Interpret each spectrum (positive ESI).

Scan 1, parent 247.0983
[168.9169 95; 186.9272 82; 189.0551 1000 C11H9O3+ (loss of C3H6O); 190.0579 112; 245.0439 57; 245.0821 162; 245.1109 37; 247.0963 610 C14H15O4+ precursor]
Which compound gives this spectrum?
Likely formula C14H14O4 ([M+H]+, ion C14H15O4+). A better scan would help confirm this. Observed at 383 s.
Structure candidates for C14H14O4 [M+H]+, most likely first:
Diallyl phthalate, C=CCOC(=O)c1ccccc1C(=O)OCC=C, p=20%
7-hydroxy-4-methyl-3-(2-oxobutyl)chromen-2-one, CCC(=O)Cc1c(C)c2ccc(O)cc2oc1=O, p=6%
not listed, p=74%

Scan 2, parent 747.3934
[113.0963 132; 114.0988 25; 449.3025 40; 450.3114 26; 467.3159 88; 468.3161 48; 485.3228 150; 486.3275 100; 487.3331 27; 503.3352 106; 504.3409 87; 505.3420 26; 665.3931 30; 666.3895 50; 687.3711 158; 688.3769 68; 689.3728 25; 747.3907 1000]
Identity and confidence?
Neutral losses: C2H4O2 to 687.3711. By mass alone: 113.0963 C7H13O+. No confident formula. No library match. Observed at 427 s.

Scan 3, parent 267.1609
[119.0864 78 C9H11+; 145.0998 96; 147.1162 84 C11H15+; 163.1118 276 C11H15O+; 185.1329 162 C14H17+ (loss of CH6O4); 189.0912 157 C12H13O2+ (loss of C3H10O2); 203.1419 211; 204.1434 86; 221.1537 98 C14H21O2+ (loss of CH2O2); 229.1256 74; 231.1379 1000 C15H19O2+ (loss of 2 H2O); 232.1387 101; 235.1707 225; 247.1340 77; 249.1502 499 C15H21O3+ (loss of H2O); 250.1521 107; 265.1405 81; 267.1623 310 C15H23O4+ precursor]
Identity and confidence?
Likely formula C15H22O4 ([M+H]+, ion C15H23O4+). Class: Prenol lipids. Observed at 418 s.

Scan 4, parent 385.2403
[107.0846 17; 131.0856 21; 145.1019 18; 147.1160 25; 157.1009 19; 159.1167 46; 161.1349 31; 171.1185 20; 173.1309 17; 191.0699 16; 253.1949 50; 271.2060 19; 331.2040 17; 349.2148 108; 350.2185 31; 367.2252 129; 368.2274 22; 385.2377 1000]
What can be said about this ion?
Likely formula C24H32O4 ([M+H]+, ion C24H33O4+). Observed at 397 s.

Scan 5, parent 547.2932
[85.0289 95 C4H5O2+; 115.9588 17; 129.0547 74 C6H9O3+; 159.1182 15; 197.1330 14 C15H17+; 269.1914 27 C19H25O+; 281.1574 35; 319.2056 24 C23H27O+; 329.1902 19; 337.2181 40 C23H29O2+; 347.1990 93; 348.2016 28; 365.2105 184 C24H29O3+; 366.2138 54; 383.2211 83 C24H31O4+; 384.2267 17; 401.2255 28; 547.2892 1000]
Annotation?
Ion formula probably C30H43O9+. Class: Steroids and steroid derivatives. Observed at 400 s.
Structure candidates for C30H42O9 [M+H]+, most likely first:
CC1OC(OC2CCC3(C=O)C(CCC4C3CCC3(C)C(c5ccc(=O)oc5)CCC43O)C2)C(O)C(O)C1O, p=13%
CC1OC(OC2C=C3CCC4C(CC(O)C5(C)C(c6ccc(=O)oc6)CCC45O)C3(C)CC2)C(O)C(O)C1O, p=10%
not listed, p=77%

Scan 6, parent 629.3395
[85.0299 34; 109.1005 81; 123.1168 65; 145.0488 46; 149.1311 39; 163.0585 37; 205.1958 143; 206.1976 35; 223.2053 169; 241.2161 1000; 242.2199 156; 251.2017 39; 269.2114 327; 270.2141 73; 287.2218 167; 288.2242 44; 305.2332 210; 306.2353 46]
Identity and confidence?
By mass alone: 123.1168 C9H15+, 109.1005 C8H13+. No confident formula. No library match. Observed at 388 s.

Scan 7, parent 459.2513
[120.0810 797 C8H10N+; 121.0674 73; 125.0593 435 C7H9O2+; 132.1005 51; 135.0815 44 C9H11O+; 139.0756 244 C8H11O2+; 163.0756 443 C10H11O2+; 181.0862 441 C10H13O3+; 182.0890 52; 233.1644 72 C14H21N2O+; 260.0644 43; 279.1709 1000 C15H23N2O3+; 280.1787 182 C15H24N2O3+•; 281.1579 50; 301.1012 57; 342.0977 74; 398.1631 56; 455.1317 47]
What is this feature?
Ion formula probably C25H35N2O6+. Observed at 400 s.

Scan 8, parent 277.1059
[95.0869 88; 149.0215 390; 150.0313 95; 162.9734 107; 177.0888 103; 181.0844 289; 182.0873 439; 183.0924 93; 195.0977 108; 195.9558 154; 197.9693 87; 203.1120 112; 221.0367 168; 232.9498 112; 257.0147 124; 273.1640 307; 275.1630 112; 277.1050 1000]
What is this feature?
Ion formula probably C13H18NaO5+. A better scan would help confirm this. Observed at 434 s.

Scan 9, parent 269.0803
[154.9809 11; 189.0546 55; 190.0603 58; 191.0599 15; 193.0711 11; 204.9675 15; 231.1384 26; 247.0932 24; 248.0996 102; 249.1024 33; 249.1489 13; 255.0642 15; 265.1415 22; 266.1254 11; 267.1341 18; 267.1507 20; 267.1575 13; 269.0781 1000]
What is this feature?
Ion formula probably C14H14NaO4+. Observed at 382 s.

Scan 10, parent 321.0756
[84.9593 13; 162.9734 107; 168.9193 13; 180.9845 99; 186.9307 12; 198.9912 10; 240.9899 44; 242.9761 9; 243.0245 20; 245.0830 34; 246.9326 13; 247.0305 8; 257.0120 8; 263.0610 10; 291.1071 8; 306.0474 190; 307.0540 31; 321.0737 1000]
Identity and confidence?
Ion formula probably C17H14NaO5+. A better scan would help confirm this. Observed at 429 s.

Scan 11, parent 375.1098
[136.9873 49; 154.9978 42; 179.0350 44 C9H7O4+; 197.0446 83 C9H9O5+; 223.0608 69 C11H11O5+; 301.0337 184 C15H9O7+ (loss of C4H10O); 319.0457 261 C15H11O8+ (loss of C4H8); 320.0500 48; 343.0815 1000 C18H15O7+ (loss of CH4O); 344.0846 195; 345.0881 30; 375.1086 524 C19H19O8+ precursor]
Best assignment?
Composition C19H19O8+; not identified further. Class: Organooxygen compounds. Observed at 431 s.

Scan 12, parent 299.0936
[123.0451 13 C7H7O2+; 151.0743 6; 162.9753 12; 191.1084 5; 221.0504 5; 223.9461 6; 238.0641 22 C15H10O3+•; 257.2534 8; 266.0600 73; 267.0654 11; 284.0680 134 C16H12O5+•; 285.0728 27; 297.1597 7; 299.0916 1000 C17H15O5+ precursor]
What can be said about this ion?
[M+H]+ of C17H14O5; probably 5-hydroxy-6,7-dimethoxyflavone, COc1cc2oc(-c3ccccc3)cc(=O)c2c(O)c1OC or a near isomer. Observed at 433 s.
Structure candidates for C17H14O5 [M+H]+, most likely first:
5-hydroxy-6,7-dimethoxyflavone, COc1cc2oc(-c3ccccc3)cc(=O)c2c(O)c1OC, p=42%
7-Hydroxy-5,6-Dimethoxyflavone, COc1c(O)cc2oc(-c3ccccc3)cc(=O)c2c1OC, p=3%
not listed, p=55%

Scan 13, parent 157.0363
[79.0216 1000 C2H7OS+ (loss of C2H6OS); 81.0185 125; 106.9923 55; 116.0062 151; 125.0095 111 C3H9OS2+ (loss of CH4O); 141.9599 58; 146.0057 98; 155.1062 30]
Best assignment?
Composition C4H13O2S2+; not identified further. A better scan would help confirm this. Observed at 433 s.

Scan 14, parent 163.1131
[79.0217 32; 84.9602 48; 107.0491 482 C7H7O+ (loss of C4H8); 108.0523 33; 135.0806 518 C9H11O+ (loss of C2H4); 136.0838 54; 158.1527 20; 163.1122 1000 C11H15O+ precursor]
Identity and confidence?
Likely formula C11H14O ([M+H]+, ion C11H15O+). A better scan would help confirm this. Observed at 419 s.

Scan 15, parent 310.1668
[189.0547 672; 190.0588 88; 243.1017 311 C15H15O3+ (loss of CH9NO2); 244.1051 80; 261.1122 1000 C15H17O4+ (loss of CH7NO); 262.1157 164; 283.0950 42]
Best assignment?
Tentatively COc1ccc2ccc(=O)oc2c1CC(O)C(C)(C)OC or a related isomer (C16H20O5, [M+NH4]+). Class: Coumarins and derivatives. Observed at 399 s.
Structure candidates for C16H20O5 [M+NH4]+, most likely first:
COc1ccc2ccc(=O)oc2c1CC(O)C(C)(C)OC, p=33%
not listed, p=67%

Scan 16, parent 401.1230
[165.0587 70; 217.0457 30; 218.0556 896 C10H11NaO4+•; 218.0901 44; 219.0592 119; 304.1238 29; 341.0988 32; 348.1133 55; 369.0920 32; 401.1208 1000 C19H22NaO8+ precursor]
Identity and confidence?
Likely formula C19H22O8 ([M+Na]+, ion C19H22NaO8+). Class: Benzene and substituted derivatives. Observed at 405 s.

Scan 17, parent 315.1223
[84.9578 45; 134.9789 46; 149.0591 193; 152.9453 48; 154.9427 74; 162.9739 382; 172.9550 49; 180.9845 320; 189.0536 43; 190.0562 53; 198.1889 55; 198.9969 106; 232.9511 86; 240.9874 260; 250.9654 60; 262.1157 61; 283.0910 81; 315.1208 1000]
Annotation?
Composition C16H20NaO5+; not identified further. This ion alone may not settle the call. Observed at 401 s.

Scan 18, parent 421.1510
[89.0585 62; 201.0181 389; 202.0211 57; 203.0334 358 C11H7O4+; 204.0385 60; 227.0730 63; 241.0855 173 C15H13O3+; 269.0799 1000 C16H13O4+; 270.0858 181; 287.0929 410 C16H15O5+; 288.0931 86; 359.1197 86; 360.1166 50; 383.1007 45; 403.1365 53; 404.1340 45; 417.2178 94; 418.2203 47]
Best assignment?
Ion formula probably C21H25O9+. A better scan would help confirm this. Observed at 390 s.

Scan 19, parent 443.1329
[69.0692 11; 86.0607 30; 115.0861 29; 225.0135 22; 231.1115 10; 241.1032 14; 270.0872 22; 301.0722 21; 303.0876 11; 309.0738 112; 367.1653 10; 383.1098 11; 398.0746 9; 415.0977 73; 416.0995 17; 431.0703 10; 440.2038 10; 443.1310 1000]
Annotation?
Ion formula probably C21H24NaO9+. A better scan would help confirm this. Observed at 390 s.

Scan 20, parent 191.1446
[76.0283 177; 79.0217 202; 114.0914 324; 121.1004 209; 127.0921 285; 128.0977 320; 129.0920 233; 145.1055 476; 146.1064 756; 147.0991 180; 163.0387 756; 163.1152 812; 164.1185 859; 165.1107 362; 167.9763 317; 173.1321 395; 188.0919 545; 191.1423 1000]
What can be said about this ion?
Ion formula probably C13H19O+. The call may need more than this one scan. Some main peaks are unassigned, so the spectrum may be mixed. Observed at 386 s.

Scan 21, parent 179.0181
[84.9604 40; 97.9676 45; 101.0031 1000 C2H6NaOS+ (loss of C2H6OS); 103.0001 49; 107.0001 61; 113.9631 70; 116.0061 146; 119.0490 114; 125.0106 58; 141.9588 215; 146.0068 107; 151.0768 54; 159.0084 48; 159.9708 114; 162.9734 49; 163.0414 57; 176.0733 45; 177.0544 41]
Annotation?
Composition C4H12NaO2S2+; not identified further. A better scan would help confirm this. Observed at 431 s.

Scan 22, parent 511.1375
[227.0706 70 C14H11O3+; 245.0817 53 C14H13O4+; 246.0823 35; 267.0629 1000 C14H12NaO4+; 268.0669 180; 285.0745 119 C14H14NaO5+]
Which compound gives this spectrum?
Ion formula probably C28H24NaO8+. Observed at 378 s.

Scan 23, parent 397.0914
[239.0073 86; 257.0162 135; 275.0264 82; 283.1640 57; 317.0222 73; 321.0739 905 C17H14NaO5+ (loss of C2H4O3); 322.0747 187; 336.1227 54; 355.0436 239 C16H12NaO8+ (loss of C3H6); 356.0476 83; 373.0573 64; 393.1107 60; 393.2202 115; 393.3063 87; 394.1474 87; 394.1637 107; 394.1740 66; 397.0894 1000 C19H18NaO8+ precursor]
Annotation?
Ion formula probably C19H18NaO8+. Observed at 431 s.

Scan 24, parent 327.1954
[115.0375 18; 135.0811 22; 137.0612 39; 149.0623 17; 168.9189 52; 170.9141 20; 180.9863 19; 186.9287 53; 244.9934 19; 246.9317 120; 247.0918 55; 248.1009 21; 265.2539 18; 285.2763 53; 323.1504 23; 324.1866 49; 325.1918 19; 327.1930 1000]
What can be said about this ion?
Composition C19H28NaO3+; not identified further. This ion alone may not settle the call. Observed at 410 s.

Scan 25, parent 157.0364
[79.0214 1000 C2H7OS+ (loss of C2H6OS); 80.0223 46; 81.0179 53; 101.0031 39; 113.9633 81; 116.0056 133; 125.0071 42; 141.9559 37; 146.0078 109]
What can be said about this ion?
Composition C4H13O2S2+; not identified further. A better scan would help confirm this. Observed at 404 s.

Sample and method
Instrument: Maxis II HD Bruker q-TOF
Study design: A spectral library dataset of NIH natural products plate 15 acquired with different MS/MS precursor filtering (isolation) windows from 0.5 to 10 Da. The design tests how window width affects acquisition; blanks are included.
Material: NIH natural products library plate 15
Method: filtering window 9 Da
Project: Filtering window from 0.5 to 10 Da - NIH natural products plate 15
